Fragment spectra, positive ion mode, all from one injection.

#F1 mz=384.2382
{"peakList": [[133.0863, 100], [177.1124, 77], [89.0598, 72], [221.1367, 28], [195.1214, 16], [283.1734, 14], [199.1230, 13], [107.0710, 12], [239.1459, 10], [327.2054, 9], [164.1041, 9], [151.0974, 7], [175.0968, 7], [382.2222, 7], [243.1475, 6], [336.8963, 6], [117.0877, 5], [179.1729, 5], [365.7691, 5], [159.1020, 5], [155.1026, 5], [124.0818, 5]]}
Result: Ranked ion formulas (unconfirmed): C20H34NO6+ 0.50. Assuming C20H34NO6+: assigned ions: 239.1459 C17H19O+, 221.1367 C10H21O5+, 195.1214 C8H19O5+, 177.1124 C8H17O4+, 175.0968 C8H15O4+, 159.1020 C8H15O3+, 151.0974 C6H15O4+, 133.0863 C6H13O3+, 107.0710 C4H11O3+, 89.0598 C4H9O2+. Eluted at 192 s.

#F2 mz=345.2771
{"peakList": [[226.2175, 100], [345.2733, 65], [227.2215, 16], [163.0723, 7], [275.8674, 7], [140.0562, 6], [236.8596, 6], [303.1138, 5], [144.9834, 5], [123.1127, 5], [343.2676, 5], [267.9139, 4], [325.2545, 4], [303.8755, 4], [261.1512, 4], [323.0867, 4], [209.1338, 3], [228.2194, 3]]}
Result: [M+H]+ of C18H36N2O4; a weak lead is CCCCCCCCCCCC(=O)NCCN(CCO)CC(=O)O or something close to it. A better scan would help confirm this. (p = 0.62). Eluted at 274 s.
Assigned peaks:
  163.0723 = C5H11N2O4+
  226.2175 = C14H28NO+
Chance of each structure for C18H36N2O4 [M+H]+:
  CCCCCCCCCCCC(=O)NCCN(CCO)CC(=O)O: 62%
  something else: 38%

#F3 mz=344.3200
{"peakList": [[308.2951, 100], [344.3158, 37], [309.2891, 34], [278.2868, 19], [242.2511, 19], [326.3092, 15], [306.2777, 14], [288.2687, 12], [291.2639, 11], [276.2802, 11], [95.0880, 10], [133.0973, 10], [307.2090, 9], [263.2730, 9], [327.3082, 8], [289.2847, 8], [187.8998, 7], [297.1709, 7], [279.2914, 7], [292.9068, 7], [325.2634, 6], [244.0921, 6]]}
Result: Tentative composition C20H42NO3+. A better scan would help confirm this. (p = 0.84). Eluted at 320 s.
Assigned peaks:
  263.2730 = C19H35+
  278.2868 = C19H36N+
  308.2951 = C20H38NO+
  326.3092 = C20H40NO2+
  344.3158 = C20H42NO3+ (precursor)

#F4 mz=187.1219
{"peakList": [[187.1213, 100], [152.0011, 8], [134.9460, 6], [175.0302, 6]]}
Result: Tentative composition C10H16N2Na+. Another ion of the same compound would help confirm this. Eluted at 256 s.

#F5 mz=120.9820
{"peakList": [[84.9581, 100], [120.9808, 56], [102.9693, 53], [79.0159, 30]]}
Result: Likely inorganic or metal-containing ion. A better scan would help confirm this. (p = 0.78). Eluted at 249 s.

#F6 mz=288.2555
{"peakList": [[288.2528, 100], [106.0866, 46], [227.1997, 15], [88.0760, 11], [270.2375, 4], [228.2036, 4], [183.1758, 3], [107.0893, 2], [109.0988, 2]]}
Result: [M+H]+ of C16H33NO3; a weak lead is Lauryl diethanolamide, CCCCCCCCCCCC(=O)N(CCO)CCO or something close to it. Likely class: Fatty Acyls. A better scan would help confirm this. (p = 0.56). Eluted at 313 s.
Assigned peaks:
  88.0760 = C4H10NO+
  106.0866 = C4H12NO2+
  183.1758 = C12H23O+
  227.1997 = C14H27O2+
  288.2528 = C16H34NO3+ (precursor)
Chance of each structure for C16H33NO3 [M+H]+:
  Lauryl diethanolamide, CCCCCCCCCCCC(=O)N(CCO)CCO: 31%
  something else: 69%

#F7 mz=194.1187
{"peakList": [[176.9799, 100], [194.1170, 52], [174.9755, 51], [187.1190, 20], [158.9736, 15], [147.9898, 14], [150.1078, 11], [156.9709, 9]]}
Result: Likely inorganic or metal-containing ion. (p = 0.80). Eluted at 253 s.

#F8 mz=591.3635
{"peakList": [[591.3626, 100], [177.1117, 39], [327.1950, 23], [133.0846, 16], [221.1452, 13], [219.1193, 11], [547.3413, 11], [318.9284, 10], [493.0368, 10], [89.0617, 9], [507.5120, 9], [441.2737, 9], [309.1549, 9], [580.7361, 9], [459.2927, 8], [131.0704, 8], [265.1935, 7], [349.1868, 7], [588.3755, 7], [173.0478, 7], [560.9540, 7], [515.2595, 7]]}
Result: Composition C26H55O14+; not identified further. A better scan would help confirm this. Eluted at 178 s.

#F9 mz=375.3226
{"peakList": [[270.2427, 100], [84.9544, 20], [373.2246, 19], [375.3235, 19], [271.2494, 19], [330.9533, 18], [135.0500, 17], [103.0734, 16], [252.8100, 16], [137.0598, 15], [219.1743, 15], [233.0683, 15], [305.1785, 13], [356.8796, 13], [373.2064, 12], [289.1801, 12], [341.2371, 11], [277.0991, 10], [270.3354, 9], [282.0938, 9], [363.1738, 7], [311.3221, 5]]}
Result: Tentative composition C20H43N2O4+. A better scan would help confirm this. Some main peaks are unassigned, so the spectrum may be mixed. Eluted at 270 s.

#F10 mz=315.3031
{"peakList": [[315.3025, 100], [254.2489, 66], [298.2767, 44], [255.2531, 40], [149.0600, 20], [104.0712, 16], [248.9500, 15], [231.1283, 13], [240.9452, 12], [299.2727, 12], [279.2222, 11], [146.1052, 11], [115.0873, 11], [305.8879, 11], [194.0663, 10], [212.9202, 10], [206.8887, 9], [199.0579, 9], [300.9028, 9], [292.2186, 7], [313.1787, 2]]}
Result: Tentative composition C18H39N2O2+. A better scan would help confirm this. (p = 0.80). Eluted at 305 s.
Assigned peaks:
  104.0712 = C4H10NO2+
  115.0873 = C5H11N2O+
  254.2489 = C16H32NO+
  298.2767 = C18H36NO2+
  299.2727 = C17H35N2O2+
  315.3025 = C18H39N2O2+ (precursor)

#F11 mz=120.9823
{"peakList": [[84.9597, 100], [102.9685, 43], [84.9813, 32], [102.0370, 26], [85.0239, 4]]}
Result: Likely inorganic or metal-containing ion. A better scan would help confirm this. (p = 0.69). Eluted at 268 s.

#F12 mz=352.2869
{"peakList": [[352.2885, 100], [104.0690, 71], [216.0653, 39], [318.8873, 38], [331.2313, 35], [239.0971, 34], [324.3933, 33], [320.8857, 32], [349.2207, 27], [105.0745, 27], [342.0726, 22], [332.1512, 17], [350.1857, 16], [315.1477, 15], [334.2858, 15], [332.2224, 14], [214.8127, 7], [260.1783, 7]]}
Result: Tentative composition C21H38NO3+. A better scan would help confirm this. Some main peaks are unassigned, so the spectrum may be mixed. Eluted at 308 s.

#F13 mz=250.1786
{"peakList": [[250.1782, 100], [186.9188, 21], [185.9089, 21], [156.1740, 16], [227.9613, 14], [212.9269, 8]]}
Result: Composition C13H25NNaO2+; not identified further. Another ion of the same compound would help confirm this. Eluted at 263 s.

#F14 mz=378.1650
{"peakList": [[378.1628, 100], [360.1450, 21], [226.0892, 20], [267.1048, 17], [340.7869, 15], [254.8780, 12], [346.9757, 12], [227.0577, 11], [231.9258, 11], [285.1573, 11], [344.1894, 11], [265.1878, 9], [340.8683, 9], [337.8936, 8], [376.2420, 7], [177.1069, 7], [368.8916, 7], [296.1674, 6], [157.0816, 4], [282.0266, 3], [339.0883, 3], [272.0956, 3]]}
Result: Tentative composition C21H26ClFNO2+. A better scan would help confirm this. Eluted at 298 s.

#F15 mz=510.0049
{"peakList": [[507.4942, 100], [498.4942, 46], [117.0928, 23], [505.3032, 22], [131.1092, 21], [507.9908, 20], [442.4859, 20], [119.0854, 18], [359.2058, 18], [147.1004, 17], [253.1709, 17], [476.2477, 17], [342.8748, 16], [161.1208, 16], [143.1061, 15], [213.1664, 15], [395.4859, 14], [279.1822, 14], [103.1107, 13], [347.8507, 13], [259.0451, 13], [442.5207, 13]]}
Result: Low-mass fragments fit 117.0928 C6H13O2+, 103.1107 C6H15O+. Eluted at 308 s.

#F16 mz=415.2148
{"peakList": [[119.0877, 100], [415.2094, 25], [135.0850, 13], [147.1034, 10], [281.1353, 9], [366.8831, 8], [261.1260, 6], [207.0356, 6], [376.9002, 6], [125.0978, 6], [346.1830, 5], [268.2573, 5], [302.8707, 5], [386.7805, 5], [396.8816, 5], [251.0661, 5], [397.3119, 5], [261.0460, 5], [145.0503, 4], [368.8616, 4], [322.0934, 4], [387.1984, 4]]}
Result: Tentative composition C24H31O6+. Some main peaks are unassigned, so the spectrum may be mixed. Eluted at 312 s.

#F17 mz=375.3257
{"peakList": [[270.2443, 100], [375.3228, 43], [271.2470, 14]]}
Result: Likely CCCCCCCCCCCC(=O)N(CCO)CCN(CCO)CCO or a close isomer (C20H42N2O4, [M+H]+). A better scan would help confirm this. (p = 0.74). Eluted at 267 s.
Assigned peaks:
  270.2443 = C16H32NO2+
  375.3228 = C20H43N2O4+ (precursor)
Chance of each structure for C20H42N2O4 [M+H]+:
  CCCCCCCCCCCC(=O)N(CCO)CCN(CCO)CCO: 74%
  something else: 26%

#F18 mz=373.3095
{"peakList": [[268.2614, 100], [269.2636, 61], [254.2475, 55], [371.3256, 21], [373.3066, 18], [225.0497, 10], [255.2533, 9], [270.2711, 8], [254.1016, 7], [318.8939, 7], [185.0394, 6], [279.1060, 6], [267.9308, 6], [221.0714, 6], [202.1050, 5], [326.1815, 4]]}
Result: Tentative composition C20H41N2O4+. A better scan would help confirm this. (p = 0.73). Eluted at 311 s.
Assigned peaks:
  254.2475 = C16H32NO+
  268.2614 = C17H34NO+
  373.3066 = C20H41N2O4+ (precursor)
Chance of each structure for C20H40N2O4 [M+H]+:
  CCCCCCCCCCCCCC(=O)NCCN(CCO)CC(=O)O: 27%
  something else: 73%

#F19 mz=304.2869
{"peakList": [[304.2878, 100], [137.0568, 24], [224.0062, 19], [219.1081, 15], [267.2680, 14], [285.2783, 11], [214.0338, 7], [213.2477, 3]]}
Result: Tentative composition C17H38NO3+. A better scan would help confirm this. Eluted at 300 s.

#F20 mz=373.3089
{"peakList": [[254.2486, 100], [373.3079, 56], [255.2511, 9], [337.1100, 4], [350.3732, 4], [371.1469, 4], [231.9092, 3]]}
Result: Likely CCCCCCCCCCCCCC(=O)NCCN(CCO)CC(=O)O or a close isomer (C20H40N2O4, [M+H]+). (p = 0.77). Eluted at 309 s.
Assigned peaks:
  254.2486 = C16H32NO+
  373.3079 = C20H41N2O4+ (precursor)
Chance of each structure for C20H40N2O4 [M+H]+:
  CCCCCCCCCCCCCC(=O)NCCN(CCO)CC(=O)O: 77%
  something else: 23%

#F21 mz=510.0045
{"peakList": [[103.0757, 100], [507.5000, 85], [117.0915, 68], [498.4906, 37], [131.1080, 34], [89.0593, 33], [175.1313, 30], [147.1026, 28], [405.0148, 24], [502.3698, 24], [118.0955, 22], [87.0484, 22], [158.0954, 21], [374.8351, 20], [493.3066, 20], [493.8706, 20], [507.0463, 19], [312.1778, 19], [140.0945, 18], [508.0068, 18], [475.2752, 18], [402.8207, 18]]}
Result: Low-mass fragments fit 89.0593 C4H9O2+. Often a marker: 89.0593 (polyethylene glycol unit); isomers are possible. Eluted at 320 s.

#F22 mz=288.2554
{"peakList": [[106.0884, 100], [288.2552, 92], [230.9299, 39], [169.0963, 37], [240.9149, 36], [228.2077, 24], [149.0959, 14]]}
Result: Composition C16H34NO3+; not identified further. A better scan would help confirm this. Some main peaks are unassigned, so the spectrum may be mixed. Eluted at 315 s.

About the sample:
Sample origin: Homo sapiens
Acquired on: maXis
Preparation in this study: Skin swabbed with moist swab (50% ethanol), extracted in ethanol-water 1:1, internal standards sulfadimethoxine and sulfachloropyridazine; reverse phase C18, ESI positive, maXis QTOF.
Extract: ethanol-water 1:1
Clinical group: healthy
Material: facial skin swab
Method: C18 reverse phase, ESI positive, maXis
Dataset: Shiseido skin samples
